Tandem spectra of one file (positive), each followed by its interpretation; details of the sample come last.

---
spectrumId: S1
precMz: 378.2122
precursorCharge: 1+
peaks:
  110.0714: 11  # C5H8N3+
  120.0810: 4  # C8H10N+
  122.0714: 6  # C6H8N3+
  124.0870: 5  # C6H10N3+
  149.0270: 5
  156.0770: 7  # C6H10N3O2+
  166.0535: 100  # C11H6N2+•
  167.0573: 4
  167.1544: 16  # C10H19N2+
  168.0769: 8  # C7H10N3O2+
  185.1651: 39  # C10H21N2O+
  191.1294: 9  # C10H15N4+
  195.1494: 24  # C11H19N2O+
  201.1234: 6  # C9H17N2O3+
  213.1599: 11  # C11H21N2O2+
  219.1243: 23  # C11H15N4O+
  219.1494: 6  # C13H19N2O+
  223.1444: 21  # C12H19N2O2+
  247.0666: 10
  247.1193: 27  # C12H15N4O2+
  265.1204: 14  # C16H15N3O+•
  269.1608: 7  # C12H21N4O3+
  281.1613: 25  # C13H21N4O3+ (C5H7NO lost)
  293.1496: 7  # C15H21N2O4+ (C3H7N3 lost)
  341.1711: 8
  342.1743: 4
  360.2040: 13  # C18H26N5O3+ (H2O lost)
  378.2143: 52  # C18H28N5O4+ precursor
ID: Best ion formula, uncertain: C18H28N5O4+. A better scan would help confirm this. Estimated probability 0.56. RT = 0.6 min

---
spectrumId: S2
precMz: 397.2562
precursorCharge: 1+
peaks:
  110.0714: 4  # C5H8N3+
  116.0707: 2  # C5H10NO2+
  120.0807: 2  # C8H10N+
  156.0772: 3  # C6H10N3O2+
  167.1545: 4  # C10H19N2+
  175.1191: 10  # C6H15N4O2+
  178.0501: 2  # C9H8NO3+
  187.1192: 2  # C7H15N4O2+
  195.1494: 5  # C11H19N2O+
  222.0765: 2  # C11H12NO4+
  223.1444: 4  # C12H19N2O2+
  227.1390: 2  # C11H19N2O3+
  235.1559: 2  # C12H19N4O+
  263.1393: 3  # C14H19N2O3+
  274.0350: 2
  292.0456: 2
  310.0556: 2
  314.1827: 19  # C13H24N5O4+ (C5H9N lost)
  315.1859: 2
  333.0725: 2
  334.1381: 2
  351.0824: 4
  379.1492: 7
  379.2458: 2  # C18H31N6O3+ (H2O lost)
  380.1432: 5
  380.1934: 3
  380.2295: 10  # C18H30N5O4+ (NH3 lost)
  397.2564: 100  # C18H33N6O4+ precursor
ID: Best ion formula, uncertain: C18H33N6O4+. Estimated probability 0.64. RT = 0.6 min

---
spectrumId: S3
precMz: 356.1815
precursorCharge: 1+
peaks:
  102.0550: 5  # C4H8NO2+
  114.0549: 5  # C5H8NO2+
  116.0708: 17  # C5H10NO2+
  129.1024: 31  # C6H13N2O+
  130.0500: 12  # C5H8NO3+
  130.0864: 15  # C6H12NO2+
  147.0765: 8  # C5H11N2O3+
  147.1129: 10  # C6H15N2O2+
  153.1389: 33  # C9H17N2+
  172.0581: 8
  178.0726: 21
  181.1337: 25  # C10H17N2O+
  183.1130: 47  # C9H15N2O2+
  195.1128: 12  # C10H15N2O2+
  209.1288: 40  # C11H17N2O2+
  211.1080: 25  # C10H15N2O3+
  224.0781: 100
  239.1030: 53  # C11H15N2O4+
  240.1346: 15  # C11H18N3O3+
  241.1187: 11  # C11H17N2O4+
  242.0660: 6  # C10H12NO6+
  258.1453: 7  # C11H20N3O4+ (C5H6O2 lost)
  259.1292: 58  # C11H19N2O5+ (C5H7NO lost)
  289.0488: 7
  312.1053: 5
  315.0639: 6
  338.1693: 6
  356.1816: 56  # C16H26N3O6+ precursor
ID: C16H26N3O6+; most likely C16H25N3O6 as [M+H]+. No structure assigned. Estimated probability 0.97. RT = 0.7 min

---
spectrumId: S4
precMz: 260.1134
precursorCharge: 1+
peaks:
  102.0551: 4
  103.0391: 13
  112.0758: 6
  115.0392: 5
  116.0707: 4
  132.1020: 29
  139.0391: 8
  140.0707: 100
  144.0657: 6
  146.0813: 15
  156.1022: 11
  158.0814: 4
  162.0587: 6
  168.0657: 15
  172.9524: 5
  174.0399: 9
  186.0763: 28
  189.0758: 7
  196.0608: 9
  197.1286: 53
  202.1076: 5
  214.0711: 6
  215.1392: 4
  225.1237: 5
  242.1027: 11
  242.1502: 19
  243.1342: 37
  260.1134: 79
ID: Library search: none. Formula: undetermined. Losses from the precursor: H2O to 242.1027. By mass alone: 174.0399 C6H8NO5+, 168.0657 C8H10NO3+, 156.1022 C8H14NO2+, 146.0813 C6H12NO3+, 144.0657 C6H10NO3+, 140.0707 C7H10NO2+, 139.0391 C7H7O3+, 132.1020 C6H14NO2+, 115.0392 C5H7O3+, 112.0758 C6H10NO+, 103.0391 C4H7O3+. RT = 0.7 min

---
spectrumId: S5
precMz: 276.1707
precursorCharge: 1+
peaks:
  113.9640: 2
  114.0915: 2
  120.0809: 5  # C8H10N+
  129.1024: 7  # C6H13N2O+
  132.0657: 3
  132.1021: 3
  138.0551: 7  # C7H8NO2+
  140.0708: 4  # C7H10NO2+
  144.0656: 4
  173.1285: 3
  174.0399: 4
  175.0868: 6  # C10H11N2O+
  184.0607: 2
  186.0763: 8
  193.9302: 8
  198.0762: 2
  203.0817: 4  # C11H11N2O2+ (C4H11N lost)
  211.9409: 5
  212.0919: 6
  214.0712: 4
  230.1392: 4
  231.1496: 11  # C14H19N2O+ (CH3NO lost)
  235.0341: 2
  258.0982: 3
  258.1340: 3
  259.1444: 100  # C15H19N2O2+ (NH3 lost)
  260.1479: 10
  276.1710: 64  # C15H22N3O2+ precursor
ID: Best ion formula, uncertain: C15H22N3O2+. Estimated probability 0.61. RT = 0.7 min.
Structure candidates for C15H21N3O2 [M+H]+, most likely first: 3-(4-aminobutyl)-6-benzylpiperazine-2,5-dione, NCCCCC1NC(=O)C(Cc2ccccc2)NC1=O: 28%; none of these: 72%

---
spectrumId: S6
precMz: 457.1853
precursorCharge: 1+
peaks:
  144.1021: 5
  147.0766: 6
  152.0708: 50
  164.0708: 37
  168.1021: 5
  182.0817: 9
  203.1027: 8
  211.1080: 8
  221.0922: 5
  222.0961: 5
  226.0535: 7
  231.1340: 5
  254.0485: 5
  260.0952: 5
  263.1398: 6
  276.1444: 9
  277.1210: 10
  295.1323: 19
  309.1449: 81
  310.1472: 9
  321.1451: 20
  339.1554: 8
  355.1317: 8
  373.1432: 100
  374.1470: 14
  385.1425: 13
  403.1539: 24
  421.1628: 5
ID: Reads as metal adduct ion. Estimated probability 0.50. RT = 0.8 min

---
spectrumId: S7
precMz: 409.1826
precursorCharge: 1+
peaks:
  120.0809: 3
  129.1022: 3
  130.0501: 4  # C5H8NO3+
  134.0450: 4  # C4H8NO4+
  147.0766: 5  # C5H11N2O3+
  150.0551: 8  # C8H8NO2+
  194.0451: 6  # C9H8NO4+
  201.1235: 9  # C9H17N2O3+
  231.1133: 5  # C13H15N2O2+
  235.1080: 3
  235.1442: 6  # C13H19N2O2+
  247.1292: 10  # C10H19N2O5+
  247.1444: 9  # C14H19N2O2+
  257.0594: 3
  259.1292: 3
  279.1343: 4  # C14H19N2O4+
  281.1500: 15  # C14H21N2O4+
  293.1498: 9  # C15H21N2O4+
  309.1447: 3
  311.1604: 32  # C15H23N2O5+ (CH6O5 lost)
  312.1638: 3
  325.1397: 100  # C15H21N2O6+ (CH8O4 lost)
  326.1433: 11
  355.1501: 10  # C16H23N2O7+ (3 H2O lost)
  373.1424: 5
  373.1619: 27  # C16H25N2O8+ (2 H2O lost)
  374.1650: 3
  391.1714: 4  # C16H27N2O9+ (H2O lost)
ID: C16H29N2O10+; most likely C16H28N2O10 as [M+H]+. No structure assigned. Estimated probability 0.75. RT = 0.9 min

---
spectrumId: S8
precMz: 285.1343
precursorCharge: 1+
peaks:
  110.0714: 16  # C5H8N3+
  120.0808: 4  # C8H10N+
  126.0551: 2  # C6H8NO2+
  133.0860: 1
  138.0551: 4  # C7H8NO2+
  138.0663: 1  # C6H8N3O+
  139.0583: 1
  144.0657: 1
  166.0613: 11  # C7H8N3O2+
  168.0658: 1
  194.0811: 1
  197.0922: 1
  211.1079: 3
  212.1184: 12  # C13H14N3+ (C2H3NO2 lost)
  213.1219: 1
  238.0709: 1
  239.1489: 1
  240.0871: 3
  240.1135: 2  # C14H14N3O+ (CH3NO lost)
  244.9511: 2
  257.1399: 15  # C14H17N4O+ (CO lost)
  258.1437: 1
  267.0976: 1
  267.1237: 1
  268.0818: 1
  268.1083: 7  # C15H14N3O2+ (NH3 lost)
  269.1116: 1
  285.1347: 100  # C15H17N4O2+ precursor
ID: C15H17N4O2+; most likely C15H16N4O2 as [M+H]+. No structure assigned. A better scan would help confirm this. Estimated probability 0.70. RT = 0.9 min.
Structure candidates, most likely first: CYCLO(-HIS-PHE), O=C1NC(Cc2cnc[nH]2)C(=O)NC1Cc1ccccc1 as [M+H]+: 9%; Phe-his, NC(Cc1ccccc1)C(=O)NC(Cc1cnc[nH]1)C(=O)O as [M+H-H2O]+: 7%; none of these: 84%

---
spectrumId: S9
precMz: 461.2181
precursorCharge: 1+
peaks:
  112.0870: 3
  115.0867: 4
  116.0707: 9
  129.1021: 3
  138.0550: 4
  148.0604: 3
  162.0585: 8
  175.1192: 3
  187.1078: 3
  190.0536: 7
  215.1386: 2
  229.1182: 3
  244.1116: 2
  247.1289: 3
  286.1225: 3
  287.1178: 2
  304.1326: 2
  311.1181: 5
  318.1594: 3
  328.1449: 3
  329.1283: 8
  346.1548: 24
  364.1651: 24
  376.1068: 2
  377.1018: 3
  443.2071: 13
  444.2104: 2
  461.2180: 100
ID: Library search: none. Tentative formulas, best first: C18H33N6O6S+ (score 0.52, explains 96%). Top candidate: [M+H]+ of C18H32N6O6S. If C18H33N6O6S+: fragments: 443.2071 C18H31N6O5S+, 364.1651 C13H26N5O5S+, 346.1548 C13H24N5O4S+, 329.1283 C13H21N4O4S+, 328.1449 C13H22N5O3S+, 318.1594 C12H24N5O3S+, 311.1181 C13H19N4O3S+, 304.1326 C12H22N3O4S+, 287.1178 C11H19N4O3S+, 286.1225 C12H20N3O3S+, 247.1289 C10H19N2O5+, 229.1182 C10H17N2O4+, 215.1386 C10H19N2O3+, 190.0536 C7H12NO3S+, 187.1078 C8H15N2O3+, 175.1192 C6H15N4O2+, 162.0585 C6H12NO2S+, 148.0604 C5H10NO4+, 138.0550 C7H8NO2+, 129.1021 C6H13N2O+, 116.0707 C5H10NO2+, 115.0867 C5H11N2O+, 112.0870 C5H10N3+. Losses from the precursor: H2O to 443.2071. RT = 0.9 min

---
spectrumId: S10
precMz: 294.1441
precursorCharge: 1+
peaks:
  101.0710: 3
  120.0809: 33  # C8H10N+
  139.0391: 8  # C7H7O3+
  162.0915: 7  # C10H12NO+
  166.0864: 52  # C9H12NO2+
  167.0340: 4
  168.1020: 4  # C9H14NO2+
  185.0447: 6
  212.0918: 8  # C10H14NO4+ (C4H6N2 lost)
  219.1607: 9
  230.1287: 9  # C13H16N3O+ (CH2O2 + H2O lost)
  231.1131: 53  # C13H15N2O2+ (CH5NO2 lost)
  231.1335: 13
  232.1167: 5
  241.0708: 15
  247.1081: 4
  247.1556: 7
  249.1255: 4
  258.1339: 4
  259.0815: 24
  259.1082: 6  # C14H15N2O3+ (H2O + NH3 lost)
  275.1027: 8
  276.0885: 4
  276.1065: 4
  276.1342: 100  # C14H18N3O3+ (H2O lost)
  277.1183: 37  # C14H17N2O4+ (NH3 lost)
  277.1371: 9
  278.1219: 4
ID: Tentatively Gln-Phe, NC(=O)CCC(N)C(=O)NC(Cc1ccccc1)C(=O)O or a related isomer (C14H19N3O4, [M+H]+). Estimated probability 0.51. RT = 0.9 min.
Structure candidates for C14H19N3O4 [M+H]+, most likely first: Gln-Phe, NC(=O)CCC(N)C(=O)NC(Cc1ccccc1)C(=O)O: 36%; none of these: 64%

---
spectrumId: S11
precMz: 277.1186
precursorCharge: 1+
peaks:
  114.0914: 2  # C6H12NO+
  115.0755: 2  # C6H11O2+
  118.0500: 1  # C4H8NO3+
  120.0809: 6  # C8H10N+
  123.0443: 2  # C7H7O2+
  132.1022: 2
  138.0550: 1  # C7H8NO2+
  139.0391: 2  # C7H7O3+
  142.0864: 2  # C7H12NO2+
  144.1020: 1
  146.0450: 1  # C5H8NO4+
  152.0708: 22  # C8H10NO2+
  155.0817: 5  # C7H11N2O2+
  166.0865: 12  # C9H12NO2+
  177.0660: 2  # C9H9N2O2+
  183.0290: 12
  206.0814: 1  # C11H12NO3+ (C3H5NO lost)
  213.9229: 5
  231.0992: 15
  231.1129: 5  # C13H15N2O2+ (CH2O2 lost)
  231.1331: 2
  236.9393: 1
  237.1228: 2
  249.1234: 4  # C13H17N2O3+ (CO lost)
  250.0710: 1
  259.1079: 3  # C14H15N2O3+ (H2O lost)
  260.1129: 1
  277.1186: 100  # C14H17N2O4+ precursor
ID: Tentatively JS-3, O=C1NC(Cc2ccc(O)c(O)c2)C(=O)N2CCCC12 or a related isomer (C14H16N2O4, [M+H]+). Likely class: Carboxylic acids and derivatives. Estimated probability 0.51. RT = 1.0 min.
Structure candidates for C14H16N2O4 [M+H]+, most likely first: JS-3, O=C1NC(Cc2ccc(O)c(O)c2)C(=O)N2CCCC12: 11%; none of these: 89%

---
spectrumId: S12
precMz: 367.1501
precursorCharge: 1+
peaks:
  130.0654: 6  # C9H8N+
  132.0809: 5  # C9H10N+
  144.0810: 14  # C10H10N+
  146.0603: 5  # C9H8NO+
  156.0813: 11  # C11H10N+
  168.0811: 4  # C12H10N+
  188.0708: 39  # C11H10NO2+
  202.0865: 13  # C12H12NO2+
  205.0975: 4  # C11H13N2O2+
  217.0976: 6  # C12H13N2O2+
  218.0663: 11  # C8H12NO6+
  229.0976: 100  # C13H13N2O2+
  230.1009: 9
  240.1024: 5  # C15H14NO2+
  254.0815: 6  # C15H12NO3+
  258.1129: 23  # C15H16NO3+
  271.1082: 9  # C15H15N2O3+ (C2H8O4 lost)
  276.1235: 25  # C15H18NO4+ (C2H5NO3 lost)
  283.1082: 4  # C16H15N2O3+ (CH8O4 lost)
  296.0918: 6  # C17H14NO4+ (H9NO3 lost)
  303.1344: 9  # C16H19N2O4+ (CH2O2 + H2O lost)
  313.1191: 6  # C17H17N2O4+ (3 H2O lost)
  314.1026: 5  # C17H16NO5+ (2 H2O + NH3 lost)
  331.1294: 20  # C17H19N2O5+ (2 H2O lost)
  332.1134: 54  # C17H18NO6+ (H2O + NH3 lost)
  333.1167: 7
  349.1400: 31  # C17H21N2O6+ (H2O lost)
  350.1434: 4
ID: [M+H]+ of C17H22N2O7; probably 1-beta-D-Glucopyranosyl-L-tryptophan, NC(Cc1cn(C2OC(CO)C(O)C(O)C2O)c2ccccc12)C(=O)O or a near isomer. Estimated probability 0.84. RT = 1.0 min.
Structure candidates for C17H22N2O7 [M+H]+, most likely first: Tryptophan 2-C-mannoside, NC(Cc1c(C2OC(CO)C(O)C(O)C2O)[nH]c2ccccc12)C(=O)O: 30%; 1-beta-D-Glucopyranosyl-L-tryptophan, NC(Cc1cn(C2OC(CO)C(O)C(O)C2O)c2ccccc12)C(=O)O: 22%; O=C(O)C1Cc2c([nH]c3ccccc23)C(C(O)C(O)C(O)C(O)CO)N1: 3%; none of these: 45%

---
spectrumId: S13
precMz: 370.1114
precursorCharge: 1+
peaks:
  156.0771: 4
  166.0738: 4
  166.0979: 5
  167.0820: 4
  167.1546: 8
  186.0739: 17  # C6H13NNaO4+
  188.0919: 6  # C8H14NO4+
  195.1495: 6
  206.0815: 9  # C11H12NO3+
  210.0764: 3  # C10H12NO4+
  223.1442: 9
  228.0871: 3  # C10H14NO5+
  232.0609: 7  # C12H10NO4+
  234.0765: 2  # C12H12NO4+
  250.0712: 14  # C12H12NO5+
  255.0427: 4
  256.0813: 4  # C11H14NO6+
  272.1606: 2
  278.0662: 14  # C13H12NO6+ (CH9NaO3 lost)
  280.0803: 2  # C11H15NNaO6+ (C3H6O3 lost)
  283.0378: 4
  299.0741: 17  # C11H16NaO8+ (C3H5NO lost)
  301.0486: 17
  324.1559: 3
  325.1398: 7
  326.1215: 3  # C13H21NNaO7+ (CO2 lost)
  329.0427: 2
  370.1114: 100  # C14H21NNaO9+ precursor
ID: C14H21NNaO9+; most likely C14H21NO9 as [M+Na]+. No structure assigned. Another ion of the same compound would help confirm this. Estimated probability 0.82. RT = 1.0 min

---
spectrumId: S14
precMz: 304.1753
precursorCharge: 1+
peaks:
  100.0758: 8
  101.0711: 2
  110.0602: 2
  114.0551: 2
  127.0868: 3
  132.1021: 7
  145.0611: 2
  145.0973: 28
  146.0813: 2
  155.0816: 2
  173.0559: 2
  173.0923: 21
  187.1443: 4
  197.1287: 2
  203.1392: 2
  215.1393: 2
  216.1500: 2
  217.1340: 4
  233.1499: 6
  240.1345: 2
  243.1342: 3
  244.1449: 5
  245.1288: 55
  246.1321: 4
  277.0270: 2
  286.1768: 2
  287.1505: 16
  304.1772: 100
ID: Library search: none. Formula: undetermined. By mass alone: 145.0973 C6H13N2O2+, 132.1021 C6H14NO2+, 127.0868 C6H11N2O+, 100.0758 C5H10NO+. RT = 1.1 min

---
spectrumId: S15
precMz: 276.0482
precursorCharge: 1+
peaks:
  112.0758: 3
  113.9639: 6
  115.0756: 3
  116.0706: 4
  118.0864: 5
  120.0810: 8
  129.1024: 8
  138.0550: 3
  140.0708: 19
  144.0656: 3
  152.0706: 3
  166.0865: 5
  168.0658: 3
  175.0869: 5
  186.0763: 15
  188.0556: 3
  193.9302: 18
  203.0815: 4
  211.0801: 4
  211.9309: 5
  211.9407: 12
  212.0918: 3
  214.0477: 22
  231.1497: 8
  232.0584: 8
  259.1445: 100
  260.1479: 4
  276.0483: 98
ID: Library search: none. Formula: undetermined. By mass alone: 140.0708 C7H10NO2+, 120.0810 C8H10N+, 118.0864 C5H12NO2+. RT = 1.1 min

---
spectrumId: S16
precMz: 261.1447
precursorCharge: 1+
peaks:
  130.0501: 15  # C5H8NO3+
  132.1021: 100  # C6H14NO2+
  133.1053: 4
  198.1126: 26  # C10H16NO3+ (CH5NO2 lost)
  243.1343: 2
  244.1183: 28  # C11H18NO5+ (NH3 lost)
  245.0924: 3
  261.1448: 23  # C11H21N2O5+ precursor
ID: Tentatively gamma-Glutamylleucine, CC(C)CC(NC(=O)CCC(N)C(=O)O)C(=O)O or a related isomer (C11H20N2O5, [M+H]+). Likely class: Carboxylic acids and derivatives. Estimated probability 0.67. RT = 1.2 min.
Structure candidates for C11H20N2O5 [M+H]+, most likely first: gamma-Glutamylleucine, CC(C)CC(NC(=O)CCC(N)C(=O)O)C(=O)O: 67%; gamma-Glu-Ile, CCC(C)C(NC(=O)CCC(N)C(=O)O)C(=O)O: 9%; none of these: 24%

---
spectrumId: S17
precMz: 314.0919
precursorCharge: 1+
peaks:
  103.0213: 3
  145.0320: 31  # C6H9O2S+
  152.0569: 100  # C5H6N5O+ protonated guanine
  153.0603: 4
  163.0426: 36  # C6H11O3S+
  221.0925: 3
  268.1659: 7
ID: Likely CSCC1OC(n2cnc3c(=O)[nH]c(N)nc32)C(O)C1O (C11H15N5O4S, [M+H]+). Likely class: 5'-deoxyribonucleosides. Estimated probability 0.73. RT = 1.2 min.
Structure candidates for C11H15N5O4S [M+H]+, most likely first: CSCC1OC(n2cnc3c(=O)[nH]c(N)nc32)C(O)C1O: 73%; none of these: 27%

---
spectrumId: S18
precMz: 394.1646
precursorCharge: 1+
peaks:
  116.0705: 6  # C5H10NO2+
  128.1070: 7  # C7H14NO+
  129.1022: 7  # C6H13N2O+
  134.0449: 20  # C4H8NO4+
  144.1021: 80  # C7H14NO2+
  148.0427: 10  # C5H10NO2S+
  150.0914: 7  # C9H12NO+
  172.0969: 30  # C8H14NO3+
  183.1130: 13  # C9H15N2O2+
  210.1128: 10  # C11H16NO3+
  216.1056: 62  # C10H18NO2S+
  219.0257: 7  # C6H7N2O7+
  231.1705: 6  # C11H23N2O3+
  233.1321: 100  # C10H21N2O2S+
  234.1350: 7
  247.1290: 9  # C10H19N2O5+
  255.0977: 10  # C11H15N2O5+
  261.1271: 28  # C11H21N2O3S+
  273.1083: 14  # C11H17N2O6+
  309.1812: 76
  310.1845: 27
  311.1604: 11  # C15H23N2O5+ (H5NO2S lost)
  313.1186: 9
  339.1917: 16
  357.2023: 14
  358.2057: 8
  377.1378: 21  # C15H25N2O7S+ (NH3 lost)
  394.1633: 34  # C15H28N3O7S+ precursor
ID: C15H28N3O7S+; most likely C15H27N3O7S as [M+H]+. No structure assigned. Estimated probability 0.84. RT = 1.4 min

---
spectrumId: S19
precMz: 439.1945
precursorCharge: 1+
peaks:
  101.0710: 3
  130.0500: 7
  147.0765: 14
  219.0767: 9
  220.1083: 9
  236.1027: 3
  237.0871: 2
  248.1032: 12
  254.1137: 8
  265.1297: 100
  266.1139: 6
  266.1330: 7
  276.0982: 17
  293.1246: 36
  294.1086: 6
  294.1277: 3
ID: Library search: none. Formula: undetermined. By mass alone: 147.0765 C5H11N2O3+, 130.0500 C5H8NO3+. RT = 1.4 min

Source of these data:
Species: Streptomyces sp. BK042
Instrument: Q Exactive
Sample: strain: Streptomyces sp. BK042; method: C18 reverse phase, positive mode, Q Exactive; medium: R2A; material: culture supernatant; extract: methanol-water (1:1)
Dataset: Populus trees 153 microbial isolates
